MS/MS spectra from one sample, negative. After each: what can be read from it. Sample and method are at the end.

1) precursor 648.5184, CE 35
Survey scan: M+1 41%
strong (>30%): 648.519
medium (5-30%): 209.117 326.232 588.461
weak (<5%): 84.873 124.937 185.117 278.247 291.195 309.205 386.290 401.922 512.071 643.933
Candidate ion formulas, none certain: C39H70NO6- (score 0.70, explains 73%). If right, neutral C39H71NO6, [M-H]-. If C39H70NO6-: peaks explained: 588.461 C36H62NO5-, 386.290 C21H40NO5-, 326.232 C18H32NO4-, 309.205 C18H29O4-, 291.195 C18H27O3-, 278.247 C18H32NO-, 209.117 C12H17O3-, 185.117 C10H17O3-. It comes off at 2.9 min.

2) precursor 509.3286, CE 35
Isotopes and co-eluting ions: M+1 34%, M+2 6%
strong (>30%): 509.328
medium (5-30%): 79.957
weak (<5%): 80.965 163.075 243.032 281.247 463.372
Candidate ion formulas, none certain: C29H49O5S- (score 0.13, explains 93%). It comes off at 2.9 min.

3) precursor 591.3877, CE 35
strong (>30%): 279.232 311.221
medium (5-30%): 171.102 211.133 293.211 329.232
C34H55O8-; most likely C34H56O8 as [M-H]-. No structure assigned. A better scan would help confirm this. Estimated probability 0.74. The spectrum may be mixed. It comes off at 2.9 min.
Peak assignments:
  m/z 329.232 C18H33O5-
  m/z 311.221 C18H31O4-
  m/z 293.211 C18H29O3-
  m/z 279.232 C18H31O2-
  m/z 211.133 C12H19O3-
  m/z 171.102 C9H15O3-

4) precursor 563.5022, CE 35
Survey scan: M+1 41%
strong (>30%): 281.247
Ion formula C36H67O4-; adduct and structure open. A better scan would help confirm this. Estimated probability 0.94. It comes off at 2.9 min.
Peak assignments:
  m/z 281.247 C18H33O2-

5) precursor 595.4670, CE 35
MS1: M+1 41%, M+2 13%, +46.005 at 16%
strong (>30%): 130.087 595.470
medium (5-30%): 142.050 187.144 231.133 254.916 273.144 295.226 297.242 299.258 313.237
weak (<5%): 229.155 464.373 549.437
Tentative composition C34H63N2O6-. Estimated probability 0.76. It comes off at 2.9 min.
Peak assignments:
  m/z 595.470 C34H63N2O6- (precursor)
  m/z 464.373 C28H50NO4- (C6H13NO2 lost)
  m/z 313.237 C18H33O4-
  m/z 299.258 C18H35O3-
  m/z 297.242 C18H33O3-
  m/z 295.226 C18H31O3-
  m/z 273.144 C12H21N2O5-
  m/z 231.133 C10H19N2O4-
  m/z 229.155 C11H21N2O3-
  m/z 187.144 C9H19N2O2-
  m/z 142.050 C6H8NO3-
  m/z 130.087 C6H12NO2-

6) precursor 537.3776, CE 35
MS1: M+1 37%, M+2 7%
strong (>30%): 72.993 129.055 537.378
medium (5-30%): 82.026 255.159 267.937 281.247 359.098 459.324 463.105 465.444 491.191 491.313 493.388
Precursor loses CO2 to 493.388. It comes off at 3.0 min.

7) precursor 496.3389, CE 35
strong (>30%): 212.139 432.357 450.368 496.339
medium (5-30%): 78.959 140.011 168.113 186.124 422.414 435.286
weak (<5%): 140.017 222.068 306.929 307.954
C24H51NO7P-; most likely C24H52NO7P as [M-H]-. No structure assigned. The spectrum may be mixed. It comes off at 3.0 min.

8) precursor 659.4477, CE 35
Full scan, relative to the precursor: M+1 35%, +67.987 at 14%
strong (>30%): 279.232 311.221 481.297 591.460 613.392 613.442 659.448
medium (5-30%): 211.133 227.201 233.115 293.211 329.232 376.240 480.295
Tentative composition C37H64NaO8-. This ion alone may not settle the call. Estimated probability 0.81. It comes off at 2.9 min.
Peak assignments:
  m/z 659.448 C37H64NaO8- (precursor)
  m/z 613.442 C36H62NaO6- (CH2O2 lost)
  m/z 233.115 C12H18NaO3-
  m/z 227.201 C14H27O2-
  m/z 211.133 C12H19O3-

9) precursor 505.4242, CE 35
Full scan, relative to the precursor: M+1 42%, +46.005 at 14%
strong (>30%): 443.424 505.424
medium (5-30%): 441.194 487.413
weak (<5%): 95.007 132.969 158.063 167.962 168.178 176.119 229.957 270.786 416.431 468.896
Tentative composition C32H57O4-. A better scan would help confirm this. Estimated probability 0.84. It comes off at 3.0 min.
Peak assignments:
  m/z 505.424 C32H57O4- (precursor)
  m/z 487.413 C32H55O3- (H2O lost)
  m/z 443.424 C31H55O- (CH2O3 lost)

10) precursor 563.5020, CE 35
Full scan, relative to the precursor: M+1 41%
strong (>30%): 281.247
Ion formula C36H67O4-; adduct and structure open. A better scan would help confirm this. Estimated probability 0.94. It comes off at 3.0 min.
Peak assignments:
  m/z 281.247 C18H33O2-

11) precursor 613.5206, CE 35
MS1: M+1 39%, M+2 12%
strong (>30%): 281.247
Tentative composition C40H69O4-. Estimated probability 0.79. It comes off at 3.0 min.
Peak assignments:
  m/z 281.247 C18H33O2-

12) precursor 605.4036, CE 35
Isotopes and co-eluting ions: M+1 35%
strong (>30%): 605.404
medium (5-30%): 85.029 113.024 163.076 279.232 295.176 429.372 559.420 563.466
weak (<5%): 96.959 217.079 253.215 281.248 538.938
C35H57O8-; most likely C35H58O8 as [M-H]-. No structure assigned. Estimated probability 0.79. It comes off at 2.9 min.
Peak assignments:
  m/z 605.404 C35H57O8- (precursor)
  m/z 429.372 C29H49O2- (C6H8O6 lost)
  m/z 295.176 C13H27O7-
  m/z 281.248 C18H33O2-
  m/z 279.232 C18H31O2-
  m/z 253.215 C16H29O2-
  m/z 163.076 C10H11O2-
  m/z 113.024 C5H5O3-
  m/z 85.029 C4H5O2-
Candidates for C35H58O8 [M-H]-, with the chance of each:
  Cc1c(C)c2c(c(C)c1OC1OC(C(=O)O)C(O)C(O)C1O)CCC(C)(CCCC(C)CCCC(C)CCCC(C)C)O2 (in silico) 0.11
  other 0.89

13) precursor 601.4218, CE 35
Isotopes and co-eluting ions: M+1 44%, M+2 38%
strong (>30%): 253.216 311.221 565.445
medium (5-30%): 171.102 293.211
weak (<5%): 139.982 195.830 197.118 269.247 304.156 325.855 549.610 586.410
Tentative composition C34H62ClO6-. Estimated probability 0.54. It comes off at 3.0 min.
Peak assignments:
  m/z 565.445 C34H61O6- (HCl lost)
  m/z 311.221 C18H31O4-
  m/z 293.211 C18H29O3-
  m/z 269.247 C17H33O2-
  m/z 253.216 C16H29O2-
  m/z 197.118 C11H17O3-
  m/z 171.102 C9H15O3-

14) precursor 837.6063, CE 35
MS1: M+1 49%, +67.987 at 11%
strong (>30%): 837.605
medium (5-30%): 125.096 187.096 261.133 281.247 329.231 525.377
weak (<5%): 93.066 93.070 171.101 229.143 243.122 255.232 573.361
C48H85O11-; most likely C48H86O11 as [M-H]-. No structure assigned. Estimated probability 0.81. It comes off at 2.9 min.
Peak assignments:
  m/z 837.605 C48H85O11- (precursor)
  m/z 573.361 C30H53O10-
  m/z 525.377 C30H53O7-
  m/z 329.231 C18H33O5-
  m/z 281.247 C18H33O2-
  m/z 261.133 C12H21O6-
  m/z 255.232 C16H31O2-
  m/z 243.122 C12H19O5-
  m/z 229.143 C12H21O4-
  m/z 187.096 C9H15O4-
  m/z 171.101 C9H15O3-
  m/z 125.096 C8H13O-
  m/z 93.070 C7H9-

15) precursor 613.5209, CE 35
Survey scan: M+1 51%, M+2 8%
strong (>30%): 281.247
Tentative composition C40H69O4-. A better scan would help confirm this. Estimated probability 0.78. It comes off at 2.9 min.
Peak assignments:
  m/z 281.247 C18H33O2-

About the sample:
Acquired on: Obitrap ID-X Tribrid
Method: HILIC, negative ESI, metabolomics
Run type: pooled QC
This injection: material: Bone
Project: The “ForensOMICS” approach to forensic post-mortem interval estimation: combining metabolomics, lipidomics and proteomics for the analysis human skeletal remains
